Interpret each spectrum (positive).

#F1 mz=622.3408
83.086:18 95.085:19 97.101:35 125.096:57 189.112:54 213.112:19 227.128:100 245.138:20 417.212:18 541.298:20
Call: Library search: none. Ranked ion formulas (unconfirmed): C29H52NO13+ (100% of fragment height). Low-mass fragments fit 97.101 C7H13+, 95.085 C7H11+, 83.086 C6H11+. RT 4.7 min.

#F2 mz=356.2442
81.070:16[C6H9+] 83.085:11[C6H11+] 93.070:9[C7H9+] 95.085:12[C7H11+] 107.085:11[C8H11+] 115.076:8[C6H11O2+] 121.065:43[C8H9O+] 128.143:10 149.096:100[C10H13O+] 296.260:8
Call: Ion C19H34NO5+, likely [M+NH4]+ of C19H30O5; structure open. Confidence 0.88. RT 5.5 min.

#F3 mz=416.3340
81.070:18[C6H9+] 83.086:12[C6H11+] 85.101:10[C6H13+] 95.085:30[C7H11+] 97.065:80[C6H9O+] 109.101:16[C8H13+] 115.076:11[C6H11O2+] 125.059:100[C7H9O2+] 143.070:42[C7H11O3+] 239.238:10[C16H31O+]
Call: Ion C23H46NO5+, likely [M+NH4]+ of C23H42O5; structure open. This scan alone may not settle the call. Confidence 0.71. RT 7.7 min.

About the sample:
Organism listed for the study: Homo sapiens
MS platform: Q Exactive
Preparation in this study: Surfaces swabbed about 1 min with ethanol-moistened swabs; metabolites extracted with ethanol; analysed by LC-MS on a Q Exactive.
Setting: house
Extract: ethanol
Material: surface swab
Project: Homechem LCMS data
Accession: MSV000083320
